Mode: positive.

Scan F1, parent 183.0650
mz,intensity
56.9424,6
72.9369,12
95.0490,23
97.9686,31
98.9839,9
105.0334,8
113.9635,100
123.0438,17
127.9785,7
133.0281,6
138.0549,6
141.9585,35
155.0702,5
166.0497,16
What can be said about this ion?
Ion C9H11O4+, likely [M+H]+ of C9H10O4; structure open. Much of the strong signal is not assigned to this ion. Elutes at 102 s.

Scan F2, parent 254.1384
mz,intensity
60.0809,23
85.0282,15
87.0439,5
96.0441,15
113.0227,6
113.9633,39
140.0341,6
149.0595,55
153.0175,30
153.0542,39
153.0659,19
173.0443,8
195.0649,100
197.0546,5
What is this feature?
Tentative composition C13H20NO4+. Estimated probability 0.66. Elutes at 103 s.
Annotated peaks: 195.0649: C10H11O4+ (C3H9N lost); 153.0542: C8H9O3+; 153.0175: C7H5O4+; 149.0595: C9H9O2+; 140.0341: C6H6NO3+; 113.0227: C5H5O3+; 96.0441: C5H6NO+; 87.0439: C4H7O2+; 85.0282: C4H5O2+; 60.0809: C3H10N+

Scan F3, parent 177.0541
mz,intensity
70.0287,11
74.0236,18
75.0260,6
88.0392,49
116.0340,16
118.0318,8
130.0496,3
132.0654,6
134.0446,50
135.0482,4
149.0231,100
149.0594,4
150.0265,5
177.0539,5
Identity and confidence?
Tentative composition C10H9O3+. A better scan would help confirm this. Much of the strong signal is not assigned to this ion. Elutes at 104 s.

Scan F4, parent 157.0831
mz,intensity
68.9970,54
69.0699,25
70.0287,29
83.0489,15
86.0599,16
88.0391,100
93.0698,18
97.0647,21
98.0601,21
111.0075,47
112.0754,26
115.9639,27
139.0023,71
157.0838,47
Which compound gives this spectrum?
Tentative composition C6H14NaO3+. A better scan would help confirm this. Much of the strong signal is not assigned to this ion. Elutes at 104 s.

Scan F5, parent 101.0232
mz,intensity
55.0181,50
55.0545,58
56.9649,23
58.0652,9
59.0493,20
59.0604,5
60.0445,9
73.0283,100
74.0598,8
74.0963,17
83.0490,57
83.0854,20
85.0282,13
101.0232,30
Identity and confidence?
Ion C4H5O3+, likely [M+H]+ of C4H4O3; structure open. Elutes at 106 s.

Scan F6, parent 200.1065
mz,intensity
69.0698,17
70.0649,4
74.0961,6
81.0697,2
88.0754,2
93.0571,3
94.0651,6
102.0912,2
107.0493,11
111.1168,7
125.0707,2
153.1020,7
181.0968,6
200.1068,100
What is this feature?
Ion C13H14NO+, likely [M+H]+ of C13H13NO; structure open. Estimated probability 0.78. Elutes at 106 s.
Annotated peaks: 200.1068: C13H14NO+ precursor; 107.0493: C7H7O+ (C6H7N lost); 94.0651: C6H8N+; 93.0571: C6H7N+•; 81.0697: C6H9+; 70.0649: C4H8N+; 69.0698: C5H9+

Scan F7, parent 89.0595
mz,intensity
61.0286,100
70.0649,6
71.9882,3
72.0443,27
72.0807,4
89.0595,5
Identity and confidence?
Ion C4H9O2+, likely [M+H]+ of C4H8O2; structure open. Estimated probability 0.84. Elutes at 106 s.
Ranked candidates for C4H8O2 [M+H]+: Ethyl acetate, CCOC(C)=O, p=14%; other, p=86%
Annotated peaks: 89.0595: C4H9O2+ precursor; 61.0286: C2H5O2+ (C2H4 lost)

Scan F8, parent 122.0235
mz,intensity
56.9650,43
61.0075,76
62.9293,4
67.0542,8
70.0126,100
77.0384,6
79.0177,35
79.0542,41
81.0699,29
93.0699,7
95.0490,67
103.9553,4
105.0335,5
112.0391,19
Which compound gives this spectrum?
Composition C6H4NO2+; not identified further. Much of the strong signal is not assigned to this ion. Elutes at 108 s.

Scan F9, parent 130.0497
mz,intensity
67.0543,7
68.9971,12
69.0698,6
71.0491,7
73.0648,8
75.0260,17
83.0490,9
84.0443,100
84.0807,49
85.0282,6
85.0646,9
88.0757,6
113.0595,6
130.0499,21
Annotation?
Ion C5H8NO3+, likely [M+H]+ of C5H7NO3; structure open. Likely class: Carboxylic acids and derivatives. Estimated probability 0.76. Elutes at 109 s.
Ranked candidates: Pyroglutamic acid, O=C1CCC(C(=O)O)N1 as [M+H]+, p=28%; glutamic acid, NC(CCC(=O)O)C(=O)O as [M+H-H2O]+, p=14%; 4-hydroxy-2,3-dihydro-1H-pyrrole-2-carboxylic acid, O=C(O)C1CC(O)=CN1 as [M+H]+, p=7%; 3,4-dihydro-2H-1,4-oxazine-3-carboxylic acid, O=C(O)C1COC=CN1 as [M+H]+, p=5%; other, p=46%
Annotated peaks: 130.0499: C5H8NO3+ precursor; 85.0282: C4H5O2+ (CH3NO lost); 84.0443: C4H6NO+ (CH2O2 lost); 71.0491: C4H7O+ (CHNO2 lost); 68.9971: C3HO2+ (C2H7NO lost)

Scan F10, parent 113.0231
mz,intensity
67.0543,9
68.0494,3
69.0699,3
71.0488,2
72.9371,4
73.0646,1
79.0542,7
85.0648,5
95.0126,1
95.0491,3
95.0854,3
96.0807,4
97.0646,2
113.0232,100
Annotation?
Ion C5H5O3+, likely [M+H]+ of C5H4O3; structure open. Elutes at 109 s.

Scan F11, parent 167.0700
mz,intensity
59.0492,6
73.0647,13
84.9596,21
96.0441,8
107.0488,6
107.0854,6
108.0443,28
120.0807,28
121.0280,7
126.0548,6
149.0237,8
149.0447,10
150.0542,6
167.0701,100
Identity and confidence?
Losses from the precursor: C2H6O to 121.0280, C2H4O2 to 107.0488. By mass alone: 126.0548 C6H8NO2+, 108.0443 C6H6NO+, 107.0854 C8H11+, 107.0488 C7H7O+, 96.0441 C5H6NO+, 73.0647 C4H9O+, 59.0492 C3H7O+. Elutes at 110 s.

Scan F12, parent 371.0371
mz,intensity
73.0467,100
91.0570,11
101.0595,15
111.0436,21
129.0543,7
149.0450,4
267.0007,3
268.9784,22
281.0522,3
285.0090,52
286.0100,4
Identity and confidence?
Likely siloxane background ion. Estimated probability 0.95. Elutes at 112 s.

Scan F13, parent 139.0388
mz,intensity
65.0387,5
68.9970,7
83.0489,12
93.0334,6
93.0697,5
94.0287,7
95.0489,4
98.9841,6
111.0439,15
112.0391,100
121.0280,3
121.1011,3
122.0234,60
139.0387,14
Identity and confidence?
Ion C7H7O3+, likely [M+H]+ of C7H6O3; structure open. Much of the strong signal is not assigned to this ion. Elutes at 113 s.

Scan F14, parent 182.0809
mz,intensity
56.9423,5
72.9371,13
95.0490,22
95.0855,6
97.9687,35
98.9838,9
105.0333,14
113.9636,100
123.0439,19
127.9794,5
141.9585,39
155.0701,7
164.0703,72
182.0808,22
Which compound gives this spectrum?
Tentative composition C9H12NO3+. Much of the strong signal is not assigned to this ion. Elutes at 114 s.

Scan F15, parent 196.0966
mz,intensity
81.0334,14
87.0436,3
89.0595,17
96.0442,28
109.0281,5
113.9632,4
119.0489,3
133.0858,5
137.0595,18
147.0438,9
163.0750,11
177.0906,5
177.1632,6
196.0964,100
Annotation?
Ion C10H14NO3+, likely [M+H]+ of C10H13NO3; structure open. Estimated probability 0.77. Elutes at 115 s.
Annotated peaks: 196.0964: C10H14NO3+ precursor; 147.0438: C9H7O2+ (CH7NO lost); 137.0595: C8H9O2+ (C2H5NO lost); 119.0489: C8H7O+ (C2H7NO2 lost); 109.0281: C6H5O2+ (C4H9NO lost); 96.0442: C5H6NO+; 89.0595: C4H9O2+; 87.0436: C4H7O2+; 81.0334: C5H5O+

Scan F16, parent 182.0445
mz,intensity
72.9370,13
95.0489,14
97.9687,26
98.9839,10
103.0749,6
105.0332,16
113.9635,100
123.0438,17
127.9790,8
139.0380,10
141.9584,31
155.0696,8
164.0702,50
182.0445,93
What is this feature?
Losses from the precursor: HNCO to 139.0380. By mass alone: 123.0438 C7H7O2+, 103.0749 C5H11O2+, 95.0489 C6H7O+. Elutes at 118 s.

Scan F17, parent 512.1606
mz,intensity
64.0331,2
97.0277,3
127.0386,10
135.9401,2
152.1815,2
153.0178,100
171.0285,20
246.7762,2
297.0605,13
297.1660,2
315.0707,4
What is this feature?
[M+NH4]+ of C19H26O15; a weak lead is 6-O-Galloylsucrose, O=C(OCC1OC(OC2(CO)OC(CO)C(O)C2O)C(O)C(O)C1O)c1cc(O)c(O)c(O)c1 or something close to it. Estimated probability 0.53. Elutes at 118 s.
Ranked candidates for C19H26O15 [M+NH4]+: 6-O-Galloylsucrose, O=C(OCC1OC(OC2(CO)OC(CO)C(O)C2O)C(O)C(O)C1O)c1cc(O)c(O)c(O)c1, p=25%; 6a(2)-O-Galloylsucrose, O=C(OCC1OC(CO)(OC2OC(CO)C(O)C(O)C2O)C(O)C1O)c1cc(O)c(O)c(O)c1, p=8%; other, p=67%
Annotated peaks: 171.0285: C7H7O5+; 153.0178: C7H5O4+; 127.0386: C6H7O3+

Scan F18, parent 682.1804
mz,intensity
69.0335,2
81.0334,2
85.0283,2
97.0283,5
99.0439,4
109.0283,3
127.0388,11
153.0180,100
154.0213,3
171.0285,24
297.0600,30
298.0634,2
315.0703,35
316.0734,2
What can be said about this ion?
Ion C26H36NO20+, likely [2M+NH4]+ of C13H16O10; structure open. Another ion of the same compound would help confirm this. Estimated probability 0.75. Elutes at 119 s.
Annotated peaks: 315.0703: C13H15O9+; 297.0600: C13H13O8+; 171.0285: C7H7O5+; 153.0180: C7H5O4+; 127.0388: C6H7O3+; 97.0283: C5H5O2+

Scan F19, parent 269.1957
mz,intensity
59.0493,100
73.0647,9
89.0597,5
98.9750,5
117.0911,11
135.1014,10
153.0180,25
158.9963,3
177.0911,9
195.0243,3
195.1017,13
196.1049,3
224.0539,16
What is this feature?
[2M+H]+ of C6H14O3; best candidate, uncertain: Diglyme, COCCOCCOC. Likely class: Organooxygen compounds. Another ion of the same compound would help confirm this. Estimated probability 0.68. Elutes at 120 s.
Annotated peaks: 135.1014: C6H15O3+; 117.0911: C6H13O2+; 89.0597: C4H9O2+; 73.0647: C4H9O+; 59.0493: C3H7O+

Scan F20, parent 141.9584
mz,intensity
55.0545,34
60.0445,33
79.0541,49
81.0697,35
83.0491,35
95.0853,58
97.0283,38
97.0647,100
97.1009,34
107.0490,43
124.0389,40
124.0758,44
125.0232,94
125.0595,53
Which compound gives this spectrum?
Likely iron adduct ion: FeC3H4NO2+. A better scan would help confirm this. Estimated probability 0.95. Elutes at 121 s.

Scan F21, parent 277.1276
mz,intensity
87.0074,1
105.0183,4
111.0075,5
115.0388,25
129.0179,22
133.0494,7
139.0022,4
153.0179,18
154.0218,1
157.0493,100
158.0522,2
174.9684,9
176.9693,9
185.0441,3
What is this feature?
Likely Triethyl citrate, CCOC(=O)CC(O)(CC(=O)OCC)C(=O)OCC (C12H20O7, [M+H]+). Likely class: Carboxylic acids and derivatives. Estimated probability 0.75. Elutes at 125 s.
Ranked candidates for C12H20O7 [M+H]+: Triethyl citrate, CCOC(=O)CC(O)(CC(=O)OCC)C(=O)OCC, p=75%; other, p=25%
Annotated peaks: 157.0493: C7H9O4+; 133.0494: C5H9O4+; 129.0179: C5H5O4+; 115.0388: C5H7O3+; 111.0075: C5H3O3+

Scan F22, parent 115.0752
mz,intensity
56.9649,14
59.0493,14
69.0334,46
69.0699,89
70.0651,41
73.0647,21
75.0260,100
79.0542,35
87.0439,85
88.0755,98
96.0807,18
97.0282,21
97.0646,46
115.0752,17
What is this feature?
Losses from the precursor: H2O to 97.0646, C2H4 to 87.0439, CH2O2 to 69.0699, C2H6O to 69.0334. By mass alone: 97.0646 C6H9O+, 87.0439 C4H7O2+, 73.0647 C4H9O+, 70.0651 C4H8N+, 69.0699 C5H9+, 69.0334 C4H5O+, 59.0493 C3H7O+. Elutes at 126 s.

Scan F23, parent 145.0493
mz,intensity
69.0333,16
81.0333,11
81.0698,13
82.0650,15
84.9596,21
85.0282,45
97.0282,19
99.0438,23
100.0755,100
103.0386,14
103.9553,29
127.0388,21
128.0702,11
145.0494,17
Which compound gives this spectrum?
Tentative composition C6H9O4+. Elutes at 126 s.

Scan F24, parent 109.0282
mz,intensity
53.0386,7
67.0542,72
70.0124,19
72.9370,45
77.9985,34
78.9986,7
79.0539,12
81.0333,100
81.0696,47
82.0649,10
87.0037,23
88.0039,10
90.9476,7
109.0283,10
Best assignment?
Composition C6H5O2+; not identified further. May be an in-source fragment. Elutes at 126 s.

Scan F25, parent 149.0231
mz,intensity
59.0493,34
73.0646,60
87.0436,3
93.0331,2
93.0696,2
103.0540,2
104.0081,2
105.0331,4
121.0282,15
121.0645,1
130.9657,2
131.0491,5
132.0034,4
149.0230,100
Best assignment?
Composition C8H5O3+; not identified further. May be an in-source fragment. Elutes at 127 s.

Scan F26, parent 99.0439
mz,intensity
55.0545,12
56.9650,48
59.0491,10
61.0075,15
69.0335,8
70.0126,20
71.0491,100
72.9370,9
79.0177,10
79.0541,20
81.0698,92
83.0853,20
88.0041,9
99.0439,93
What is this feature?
Tentative composition C5H7O2+. A better scan would help confirm this. Elutes at 127 s.

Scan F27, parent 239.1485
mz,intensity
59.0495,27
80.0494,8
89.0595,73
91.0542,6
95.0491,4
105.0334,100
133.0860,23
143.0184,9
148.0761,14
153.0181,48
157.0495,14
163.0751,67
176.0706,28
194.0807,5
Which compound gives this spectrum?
[M+H]+ of C10H22O6; best candidate, uncertain: pentaethylene glycol, OCCOCCOCCOCCOCCO. Estimated probability 0.50. Elutes at 128 s.
Ranked candidates for C10H22O6 [M+H]+: pentaethylene glycol, OCCOCCOCCOCCOCCO, p=50%; other, p=50%
Annotated peaks: 133.0860: C6H13O3+; 105.0334: C7H5O+; 95.0491: C6H7O+; 91.0542: C7H7+; 89.0595: C4H9O2+; 59.0495: C3H7O+

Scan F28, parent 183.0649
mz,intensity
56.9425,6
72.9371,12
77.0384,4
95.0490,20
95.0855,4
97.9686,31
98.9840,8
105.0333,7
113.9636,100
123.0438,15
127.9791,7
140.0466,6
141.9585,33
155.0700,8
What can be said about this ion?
Ion C9H11O4+, likely [M+H]+ of C9H10O4; structure open. Much of the strong signal is not assigned to this ion. Elutes at 128 s.

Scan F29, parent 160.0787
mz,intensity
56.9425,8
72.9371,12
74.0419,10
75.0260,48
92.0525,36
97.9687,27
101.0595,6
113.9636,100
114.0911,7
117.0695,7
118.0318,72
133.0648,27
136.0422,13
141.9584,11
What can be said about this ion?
Losses from the precursor: C3H6 to 118.0318. By mass alone: 114.0911 C6H12NO+. Elutes at 129 s.

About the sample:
The study covers: Aspergillaceae sp., Meruliaceae sp.
Acquired on: Q Exactive Plus
Sample metadata: extract: 50/50 methanol/water; material: unwetted wood shavings
Dataset: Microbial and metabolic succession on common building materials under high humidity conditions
Keywords: metabolomics, built environment, wood
Accession: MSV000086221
